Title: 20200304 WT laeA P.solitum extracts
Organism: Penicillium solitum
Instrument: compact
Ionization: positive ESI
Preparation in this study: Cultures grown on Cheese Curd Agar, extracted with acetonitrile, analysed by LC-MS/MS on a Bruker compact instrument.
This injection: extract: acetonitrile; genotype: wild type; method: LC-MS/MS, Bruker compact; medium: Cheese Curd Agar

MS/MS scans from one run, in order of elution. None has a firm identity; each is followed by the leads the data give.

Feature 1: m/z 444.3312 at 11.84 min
105.0344;34 C7H5O+
121.0643;100 C8H9O+
133.0889;58
147.0827;24
165.0908;88 C10H13O2+
209.1137;25
233.1895;47 C16H25O+
277.2125;17
277.2365;20 C15H33O4+
315.1760;28
Tentative composition C24H46NO6+.

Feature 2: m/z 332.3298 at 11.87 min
102.9673;7
119.0842;12 C9H11+
121.0975;6
129.1194;5
130.0992;5
134.0919;6
201.8678;7
206.8954;7
240.2698;100 C16H34N+
241.2726;19
[M]+ of C23H42N; a weak lead is Benzyl-dimethyl-tetradecylammonium, CCCCCCCCCCCCCC[N+](C)(C)Cc1ccccc1 or something close to it. Likely class: Benzene and substituted derivatives.
Candidates for C23H42N [M]+, with the chance of each: Benzyl-dimethyl-tetradecylammonium, CCCCCCCCCCCCCC[N+](C)(C)Cc1ccccc1 (0.56); not listed (0.44)

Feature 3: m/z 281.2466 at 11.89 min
95.0862;100 C7H11+
97.1001;69 C7H13+
100.0758;27
107.0847;44 C8H11+
109.1023;69 C8H13+
119.0843;36 C9H11+
121.1024;26 C9H13+
123.1162;24 C9H15+
147.1179;24 C11H15+
149.0229;34
Tentative composition C18H33O2+.

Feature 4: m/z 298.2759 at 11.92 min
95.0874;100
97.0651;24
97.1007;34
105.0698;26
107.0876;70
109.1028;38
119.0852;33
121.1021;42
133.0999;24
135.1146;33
The ion is C18H36NO2+. A better scan would help confirm this. Much of the strong signal is not assigned to this ion.

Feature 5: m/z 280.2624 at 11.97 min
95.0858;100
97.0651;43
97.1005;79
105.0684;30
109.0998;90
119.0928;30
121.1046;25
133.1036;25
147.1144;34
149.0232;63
Tentative composition C18H34NO+. Much of the strong signal is not assigned to this ion.

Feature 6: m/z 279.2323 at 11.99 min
95.0867;100 C7H11+
97.1033;31
105.0690;59 C8H9+
107.0867;35 C8H11+
109.1013;43 C8H13+
119.0868;19 C9H11+
121.0242;20
121.1013;33 C9H13+
133.1001;19 C10H13+
149.0235;54
Tentative composition C18H31O2+.

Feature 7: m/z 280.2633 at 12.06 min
95.0850;100 C7H11+
97.0651;22 C6H9O+
100.0752;12 C5H10NO+
105.0716;12 C8H9+
107.0853;13 C8H11+
109.1020;53 C8H13+
121.0961;20
123.1180;17 C9H15+
135.1190;17
149.0238;45
Tentative composition C18H34NO+.

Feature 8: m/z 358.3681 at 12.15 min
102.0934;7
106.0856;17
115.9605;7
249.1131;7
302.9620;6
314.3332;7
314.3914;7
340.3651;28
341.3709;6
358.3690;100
Tentative composition C22H48NO2+. A better scan would help confirm this.
